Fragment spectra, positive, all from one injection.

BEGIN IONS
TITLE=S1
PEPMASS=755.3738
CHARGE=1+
155.0702 100
217.1069 45 C10H17O5+
173.0808 32 C8H13O4+
433.2064 25 C20H33O10+
111.0443 16 C6H7O2+
261.1331 14 C12H21O6+
156.0757 10
649.3065 8 C30H49O15+
434.2100 7
218.1103 6
389.1801 6
129.0546 6 C6H9O3+
83.0496 6 C5H7O+
693.3323 5 C32H53O16+ (loss of C2H6O2)
END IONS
Ion C34H59O18+, likely [M+H]+ of C34H58O18; structure open. Retention 315 s.

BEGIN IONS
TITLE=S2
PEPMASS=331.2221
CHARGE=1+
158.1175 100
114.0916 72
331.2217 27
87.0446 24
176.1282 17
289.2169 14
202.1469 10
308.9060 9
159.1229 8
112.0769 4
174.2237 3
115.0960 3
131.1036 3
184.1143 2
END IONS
By mass alone: 87.0446 C4H7O2+. Ranked ion formulas (unconfirmed): C16H31N2O5+ (score 0.49, explains 70%). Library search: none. Retention 61 s.

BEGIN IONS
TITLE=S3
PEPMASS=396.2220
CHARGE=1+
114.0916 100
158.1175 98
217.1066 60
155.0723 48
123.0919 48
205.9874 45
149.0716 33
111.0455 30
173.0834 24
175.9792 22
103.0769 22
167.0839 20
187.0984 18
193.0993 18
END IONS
No formula scored well. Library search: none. Retention 173 s.

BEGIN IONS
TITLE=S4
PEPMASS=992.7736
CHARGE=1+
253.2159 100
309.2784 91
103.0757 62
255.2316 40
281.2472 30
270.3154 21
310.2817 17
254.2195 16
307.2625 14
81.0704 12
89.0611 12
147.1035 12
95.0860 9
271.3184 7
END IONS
By mass alone: 89.0611 C4H9O2+, 81.0704 C6H9+. No formula scored well. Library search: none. Retention 634 s.

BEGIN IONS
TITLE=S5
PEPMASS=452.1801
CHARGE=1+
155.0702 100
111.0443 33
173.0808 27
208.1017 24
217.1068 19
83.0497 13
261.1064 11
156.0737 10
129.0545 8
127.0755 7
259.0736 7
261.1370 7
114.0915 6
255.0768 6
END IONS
Ranked ion formulas (unconfirmed): C24H26N3O6+ (score 0.12, explains 92%). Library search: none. Retention 334 s.

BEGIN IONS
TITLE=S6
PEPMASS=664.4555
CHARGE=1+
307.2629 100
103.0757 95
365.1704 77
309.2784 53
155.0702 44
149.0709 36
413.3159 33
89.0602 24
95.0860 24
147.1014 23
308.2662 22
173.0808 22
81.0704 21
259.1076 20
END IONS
By mass alone: 89.0602 C4H9O2+, 81.0704 C6H9+. Ranked ion formulas (unconfirmed): C34H67NO9P+ (score 0.37, explains 95%). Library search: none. Retention 492 s.

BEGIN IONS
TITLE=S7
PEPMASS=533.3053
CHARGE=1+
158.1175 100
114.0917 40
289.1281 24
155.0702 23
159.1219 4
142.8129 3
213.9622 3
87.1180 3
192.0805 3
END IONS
Ranked ion formulas (unconfirmed): C29H45N2O5S+ (score 0.11, explains 90%). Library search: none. Retention 94 s.

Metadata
Source: Homo sapiens
MS platform: Q Exactive
Preparation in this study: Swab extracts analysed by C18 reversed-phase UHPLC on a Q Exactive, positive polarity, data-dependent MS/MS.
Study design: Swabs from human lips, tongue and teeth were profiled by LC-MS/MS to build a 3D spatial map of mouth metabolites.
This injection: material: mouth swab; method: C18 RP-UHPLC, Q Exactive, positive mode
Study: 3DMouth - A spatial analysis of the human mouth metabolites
